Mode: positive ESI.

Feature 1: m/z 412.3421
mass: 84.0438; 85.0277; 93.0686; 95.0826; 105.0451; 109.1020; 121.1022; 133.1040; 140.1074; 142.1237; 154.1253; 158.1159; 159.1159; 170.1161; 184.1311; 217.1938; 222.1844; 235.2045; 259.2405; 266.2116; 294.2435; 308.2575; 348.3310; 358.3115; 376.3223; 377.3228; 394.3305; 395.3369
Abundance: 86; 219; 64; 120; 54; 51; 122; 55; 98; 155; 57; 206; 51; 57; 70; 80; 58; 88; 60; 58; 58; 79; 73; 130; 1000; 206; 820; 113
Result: Losses from the precursor: H2O to 394.3305, 2 H2O to 376.3223, 3 H2O to 358.3115. Best ion formula, uncertain: C24H46NO4+. Estimated probability 0.85. Retention time: 213 s.

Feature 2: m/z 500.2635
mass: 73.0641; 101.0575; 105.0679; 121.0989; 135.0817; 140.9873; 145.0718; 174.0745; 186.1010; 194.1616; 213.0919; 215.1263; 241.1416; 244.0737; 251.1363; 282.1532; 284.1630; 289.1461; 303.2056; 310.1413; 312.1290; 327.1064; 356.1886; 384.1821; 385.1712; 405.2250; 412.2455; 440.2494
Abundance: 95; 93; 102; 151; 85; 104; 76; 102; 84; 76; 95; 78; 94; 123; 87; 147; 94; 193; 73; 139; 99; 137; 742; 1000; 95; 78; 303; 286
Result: Tentatively CC(C)=CCCC(C)=CCCC(C)=CCc1c(O)cc2c(c1O)CN(C(CCC(=O)O)C(=O)O)C2=O (C28H37NO7, [M+H]+). Class: Carboxylic acids and derivatives. A better scan would help confirm this. Estimated probability 0.65. Retention time: 220 s.
Candidates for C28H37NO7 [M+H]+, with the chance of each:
  CC(C)=CCCC(C)=CCCC(C)=CCc1c(O)cc2c(c1O)CN(C(CCC(=O)O)C(=O)O)C2=O 0.65
  not listed 0.35

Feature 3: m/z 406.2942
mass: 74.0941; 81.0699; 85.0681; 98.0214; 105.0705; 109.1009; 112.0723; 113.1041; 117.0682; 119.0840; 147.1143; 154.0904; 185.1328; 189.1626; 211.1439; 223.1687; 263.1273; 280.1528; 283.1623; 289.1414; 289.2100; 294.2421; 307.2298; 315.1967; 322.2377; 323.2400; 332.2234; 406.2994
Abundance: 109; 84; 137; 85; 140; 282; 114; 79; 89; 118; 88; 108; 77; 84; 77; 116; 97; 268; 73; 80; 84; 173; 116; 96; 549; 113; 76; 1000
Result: Best ion formula, uncertain: C24H40NO4+. Estimated probability 0.84. Retention time: 253 s.
Candidates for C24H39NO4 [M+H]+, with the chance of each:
  Cassaine, CC1C(=CC(=O)OCCN(C)C)CCC2C1C(=O)CC1C(C)(C)C(O)CCC21C 0.15
  not listed 0.85

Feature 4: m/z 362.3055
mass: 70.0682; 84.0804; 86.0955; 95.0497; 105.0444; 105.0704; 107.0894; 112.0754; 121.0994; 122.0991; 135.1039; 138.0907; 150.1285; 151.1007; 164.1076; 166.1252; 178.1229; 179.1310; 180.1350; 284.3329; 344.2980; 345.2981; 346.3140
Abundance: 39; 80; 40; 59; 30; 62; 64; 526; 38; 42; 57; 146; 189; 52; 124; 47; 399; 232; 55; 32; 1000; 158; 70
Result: Best ion formula, uncertain: C23H40NO2+. Estimated probability 0.76. Retention time: 255 s.

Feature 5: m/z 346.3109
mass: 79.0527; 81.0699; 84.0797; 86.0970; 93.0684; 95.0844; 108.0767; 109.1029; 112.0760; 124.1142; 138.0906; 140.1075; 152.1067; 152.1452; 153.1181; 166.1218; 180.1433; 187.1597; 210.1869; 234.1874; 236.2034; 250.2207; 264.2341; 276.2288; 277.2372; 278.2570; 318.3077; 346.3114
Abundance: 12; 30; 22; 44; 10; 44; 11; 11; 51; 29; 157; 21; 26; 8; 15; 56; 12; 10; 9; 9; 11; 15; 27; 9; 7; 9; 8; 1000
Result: A weak lead: FA 18:3 amide of piperidine, C23H39NO, [M+H]+. Estimated probability 0.72. Retention time: 257 s.

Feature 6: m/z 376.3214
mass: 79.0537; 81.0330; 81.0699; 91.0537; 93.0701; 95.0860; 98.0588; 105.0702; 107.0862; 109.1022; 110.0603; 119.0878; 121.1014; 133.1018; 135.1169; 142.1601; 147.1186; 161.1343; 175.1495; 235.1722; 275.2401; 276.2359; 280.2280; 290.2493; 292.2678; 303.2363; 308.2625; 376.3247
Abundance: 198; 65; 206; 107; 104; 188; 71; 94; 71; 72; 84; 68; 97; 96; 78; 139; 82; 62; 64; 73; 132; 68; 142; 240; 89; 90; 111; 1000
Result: Likely formula C24H41NO2 ([M+H]+, ion C24H42NO2+). Estimated probability 0.74. Retention time: 262 s.

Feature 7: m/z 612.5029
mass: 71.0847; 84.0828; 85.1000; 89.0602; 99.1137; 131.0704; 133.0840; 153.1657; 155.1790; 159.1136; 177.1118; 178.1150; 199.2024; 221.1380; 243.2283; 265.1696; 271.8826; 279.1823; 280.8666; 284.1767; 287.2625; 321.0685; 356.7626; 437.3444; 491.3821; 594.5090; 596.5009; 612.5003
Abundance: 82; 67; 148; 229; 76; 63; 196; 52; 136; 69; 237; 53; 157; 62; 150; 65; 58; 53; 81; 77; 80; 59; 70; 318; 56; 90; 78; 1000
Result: Best ion formula, uncertain: C32H70NO9+. A better scan would help confirm this. Estimated probability 0.71. Retention time: 296 s.

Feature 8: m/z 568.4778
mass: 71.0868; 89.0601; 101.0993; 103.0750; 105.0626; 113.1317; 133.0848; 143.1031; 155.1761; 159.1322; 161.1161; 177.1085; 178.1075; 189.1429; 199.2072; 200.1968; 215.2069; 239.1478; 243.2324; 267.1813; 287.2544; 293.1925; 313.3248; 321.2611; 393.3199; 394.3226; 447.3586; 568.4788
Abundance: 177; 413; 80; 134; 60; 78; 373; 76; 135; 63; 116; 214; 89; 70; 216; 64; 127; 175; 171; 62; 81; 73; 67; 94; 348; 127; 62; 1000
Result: Best ion formula, uncertain: C30H66NO8+. Estimated probability 0.75. Retention time: 298 s.

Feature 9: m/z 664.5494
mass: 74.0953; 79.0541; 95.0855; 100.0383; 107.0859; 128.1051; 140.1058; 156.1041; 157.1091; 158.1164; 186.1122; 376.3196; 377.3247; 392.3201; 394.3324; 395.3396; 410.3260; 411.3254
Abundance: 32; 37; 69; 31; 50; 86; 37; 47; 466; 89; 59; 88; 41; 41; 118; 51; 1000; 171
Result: Best ion formula, uncertain: C40H74NO6+. Estimated probability 0.59. Retention time: 299 s.

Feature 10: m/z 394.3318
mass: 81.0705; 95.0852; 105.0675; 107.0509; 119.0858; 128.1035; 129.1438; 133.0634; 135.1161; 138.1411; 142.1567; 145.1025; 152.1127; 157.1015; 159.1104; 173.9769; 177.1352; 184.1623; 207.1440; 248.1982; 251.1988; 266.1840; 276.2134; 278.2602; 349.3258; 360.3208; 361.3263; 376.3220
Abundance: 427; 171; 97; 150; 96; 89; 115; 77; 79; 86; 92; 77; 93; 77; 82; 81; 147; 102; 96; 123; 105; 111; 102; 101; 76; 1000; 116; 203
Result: Losses from the precursor: H2O to 376.3220. Best ion formula, uncertain: C24H44NO3+. Some main peaks are unassigned, so the spectrum may be mixed. Retention time: 320 s.

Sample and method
MS platform: Maxis II HD Bruker q-TOF
Run type: standard
Material: (2S)-2-[(1S)-1-hydroxypentyl]-4-methoxy-2,3-dihydropyran-6-one
Dataset: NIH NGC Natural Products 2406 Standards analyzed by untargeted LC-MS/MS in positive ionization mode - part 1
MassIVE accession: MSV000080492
